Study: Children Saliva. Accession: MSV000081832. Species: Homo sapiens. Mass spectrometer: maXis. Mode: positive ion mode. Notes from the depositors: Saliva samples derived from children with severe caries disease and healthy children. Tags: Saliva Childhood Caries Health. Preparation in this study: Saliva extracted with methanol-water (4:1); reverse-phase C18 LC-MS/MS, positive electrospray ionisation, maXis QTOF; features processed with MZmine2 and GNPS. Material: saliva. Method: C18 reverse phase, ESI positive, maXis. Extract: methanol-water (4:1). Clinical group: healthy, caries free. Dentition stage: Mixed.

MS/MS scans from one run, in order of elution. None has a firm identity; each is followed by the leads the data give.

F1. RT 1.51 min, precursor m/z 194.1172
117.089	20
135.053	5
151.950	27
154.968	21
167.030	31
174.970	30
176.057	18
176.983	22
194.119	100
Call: Ion formula probably C11H16NO2+. A better scan would help confirm this. Much of the strong signal is not assigned to this ion.

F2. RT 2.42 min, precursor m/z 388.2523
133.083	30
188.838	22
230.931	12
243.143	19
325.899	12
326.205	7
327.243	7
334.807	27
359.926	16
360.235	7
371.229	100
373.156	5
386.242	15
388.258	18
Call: Ion formula probably C16H38NO9+. A better scan would help confirm this.

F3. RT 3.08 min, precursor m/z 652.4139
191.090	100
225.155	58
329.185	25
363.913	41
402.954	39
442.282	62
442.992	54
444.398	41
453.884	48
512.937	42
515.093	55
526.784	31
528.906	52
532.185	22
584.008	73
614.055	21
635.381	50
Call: Composition C28H62NO15+; not identified further. A better scan would help confirm this.

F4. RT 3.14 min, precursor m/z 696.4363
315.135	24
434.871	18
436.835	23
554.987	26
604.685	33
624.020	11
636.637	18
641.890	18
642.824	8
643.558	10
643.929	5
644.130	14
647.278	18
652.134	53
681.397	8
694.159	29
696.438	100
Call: Composition C30H66NO16+; not identified further. A better scan would help confirm this. Much of the strong signal is not assigned to this ion.

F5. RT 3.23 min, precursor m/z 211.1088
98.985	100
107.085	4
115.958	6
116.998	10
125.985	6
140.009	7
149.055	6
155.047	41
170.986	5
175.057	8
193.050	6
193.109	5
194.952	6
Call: Likely formula C8H19O4P ([M+H]+, ion C8H20O4P+). Class: Organic phosphoric acids and derivatives.
Fragment ions: m/z 98.985 H4O4P+; m/z 107.085 C8H11+; m/z 155.047 C4H12O4P+ loss of C4H8
Chance of each structure for C8H19O4P [M+H]+: Di-n-butyl phosphate, CCCCOP(=O)(O)OCCCC (44%); other (56%)

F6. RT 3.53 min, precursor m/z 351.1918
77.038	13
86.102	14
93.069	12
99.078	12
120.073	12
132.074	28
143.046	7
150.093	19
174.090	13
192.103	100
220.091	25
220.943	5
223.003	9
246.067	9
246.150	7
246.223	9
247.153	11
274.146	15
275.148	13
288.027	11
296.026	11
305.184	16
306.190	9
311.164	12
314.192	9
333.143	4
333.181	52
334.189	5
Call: Likely formula C18H26N2O5 ([M+H]+, ion C18H27N2O5+).
Fragment ions: m/z 77.038 C6H5+; m/z 93.069 C7H9+; m/z 174.090 C11H12NO+; m/z 192.103 C11H14NO2+; m/z 246.150 C15H20NO2+; m/z 247.153 C12H23O5+; m/z 305.184 C17H25N2O3+ loss of CH2O2; m/z 333.181 C18H25N2O4+ loss of H2O

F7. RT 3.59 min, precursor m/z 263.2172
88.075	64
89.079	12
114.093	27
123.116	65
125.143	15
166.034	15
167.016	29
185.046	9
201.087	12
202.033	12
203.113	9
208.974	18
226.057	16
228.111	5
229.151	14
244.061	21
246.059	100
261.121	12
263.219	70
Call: No confident formula. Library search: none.

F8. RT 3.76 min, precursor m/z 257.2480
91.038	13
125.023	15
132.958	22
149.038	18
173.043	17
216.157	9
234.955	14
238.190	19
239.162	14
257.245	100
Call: Ion formula probably C16H33O2+. Much of the strong signal is not assigned to this ion.

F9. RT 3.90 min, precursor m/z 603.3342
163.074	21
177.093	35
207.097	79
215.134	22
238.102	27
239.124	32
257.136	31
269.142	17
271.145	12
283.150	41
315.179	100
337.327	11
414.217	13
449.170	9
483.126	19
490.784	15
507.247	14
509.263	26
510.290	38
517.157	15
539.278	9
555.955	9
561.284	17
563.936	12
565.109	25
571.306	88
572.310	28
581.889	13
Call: Losses from the precursor: CH4O to 571.306, C3H6 to 561.284. No confident formula. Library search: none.

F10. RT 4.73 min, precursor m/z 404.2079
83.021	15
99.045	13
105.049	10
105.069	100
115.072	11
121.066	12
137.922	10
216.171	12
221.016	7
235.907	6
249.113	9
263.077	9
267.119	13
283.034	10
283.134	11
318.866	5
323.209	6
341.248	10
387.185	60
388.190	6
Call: Small ions: 105.069 C8H9+, 99.045 C5H7O2+. Candidate ion formulas, none certain: C22H31ClN3O2+ (score 0.16, explains 54%). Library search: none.

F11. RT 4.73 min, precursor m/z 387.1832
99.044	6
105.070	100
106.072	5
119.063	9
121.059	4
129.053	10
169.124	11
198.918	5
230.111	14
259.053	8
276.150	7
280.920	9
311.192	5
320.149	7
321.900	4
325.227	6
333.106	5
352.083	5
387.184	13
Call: [M+H]+ of C22H26O6; best candidate, uncertain: Cc1ccc(C2OC3COC(c4ccc(C)cc4)OC3C(C(O)CO)O2)cc1. A better scan would help confirm this.
Fragment ions: m/z 99.044 C5H7O2+; m/z 105.070 C8H9+; m/z 387.184 C22H27O6+ precursor
Chance of each structure for C22H26O6 [M+H]+: Cc1ccc(C2OC3COC(c4ccc(C)cc4)OC3C(C(O)CO)O2)cc1 (60%); other (40%)

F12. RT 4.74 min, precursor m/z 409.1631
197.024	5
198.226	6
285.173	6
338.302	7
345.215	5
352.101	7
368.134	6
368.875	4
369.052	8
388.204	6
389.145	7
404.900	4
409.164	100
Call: Ion formula probably C22H26NaO6+. This ion alone may not settle the call.

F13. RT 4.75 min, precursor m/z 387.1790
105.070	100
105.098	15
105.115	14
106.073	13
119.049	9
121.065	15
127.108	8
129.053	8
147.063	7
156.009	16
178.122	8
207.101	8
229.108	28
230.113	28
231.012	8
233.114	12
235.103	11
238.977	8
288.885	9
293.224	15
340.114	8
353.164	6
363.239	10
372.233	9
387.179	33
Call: [M+H]+ of C22H26O6; best candidate, uncertain: Cc1ccc(C2OC3COC(c4ccc(C)cc4)OC3C(C(O)CO)O2)cc1. A better scan would help confirm this.
Fragment ions: m/z 105.070 C8H9+; m/z 119.049 C8H7O+; m/z 121.065 C8H9O+; m/z 129.053 C6H9O3+; m/z 207.101 C12H15O3+; m/z 229.108 C11H17O5+; m/z 387.179 C22H27O6+ precursor
Chance of each structure for C22H26O6 [M+H]+: Cc1ccc(C2OC3COC(c4ccc(C)cc4)OC3C(C(O)CO)O2)cc1 (66%); other (34%)

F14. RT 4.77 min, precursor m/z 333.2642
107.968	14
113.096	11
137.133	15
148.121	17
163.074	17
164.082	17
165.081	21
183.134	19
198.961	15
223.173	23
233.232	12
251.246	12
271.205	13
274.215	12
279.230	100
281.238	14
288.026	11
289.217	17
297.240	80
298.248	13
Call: Ion formula probably C18H37O5+.

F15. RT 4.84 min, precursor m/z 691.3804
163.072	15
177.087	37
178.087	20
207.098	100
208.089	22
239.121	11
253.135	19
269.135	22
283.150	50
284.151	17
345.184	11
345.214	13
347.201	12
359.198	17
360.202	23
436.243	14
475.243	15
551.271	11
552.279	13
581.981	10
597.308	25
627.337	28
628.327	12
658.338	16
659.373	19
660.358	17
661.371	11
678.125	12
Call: Losses from the precursor: CH2O to 661.371. Candidate ion formulas, none certain: C36H55N2O11+ (score 0.20, explains 95%). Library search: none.

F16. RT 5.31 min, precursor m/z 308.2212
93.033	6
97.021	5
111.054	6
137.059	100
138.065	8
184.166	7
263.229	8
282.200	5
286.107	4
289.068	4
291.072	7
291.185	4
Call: Candidate ion formulas, none certain: C18H30NO3+ (score 0.15, explains 27%). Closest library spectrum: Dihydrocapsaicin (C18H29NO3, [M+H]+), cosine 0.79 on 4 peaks; too weak to name it.

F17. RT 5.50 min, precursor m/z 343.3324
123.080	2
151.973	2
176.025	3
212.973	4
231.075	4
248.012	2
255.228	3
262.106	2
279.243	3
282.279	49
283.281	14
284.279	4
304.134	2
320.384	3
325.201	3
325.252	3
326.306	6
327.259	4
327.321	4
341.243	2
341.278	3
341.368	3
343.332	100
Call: Losses from the precursor: NH3 to 326.306. Candidate ion formulas, none certain: C20H43N2O2+ (score 0.50, explains 30%). The first would be C20H42N2O2 as [M+H]+. If C20H43N2O2+: assigned ions: 326.306 C20H40NO2+, 282.279 C18H36NO+, 123.080 C8H11O+. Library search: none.

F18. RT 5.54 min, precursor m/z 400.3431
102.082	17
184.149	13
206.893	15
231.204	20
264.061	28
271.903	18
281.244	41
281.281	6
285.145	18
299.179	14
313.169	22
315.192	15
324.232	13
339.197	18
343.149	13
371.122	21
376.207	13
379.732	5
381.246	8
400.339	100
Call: Ion formula probably C23H46NO4+. Much of the strong signal is not assigned to this ion.

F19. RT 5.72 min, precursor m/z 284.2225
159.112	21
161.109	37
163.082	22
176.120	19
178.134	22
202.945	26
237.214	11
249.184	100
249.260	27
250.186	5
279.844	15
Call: Ion formula probably C16H30NO3+. Much of the strong signal is not assigned to this ion.
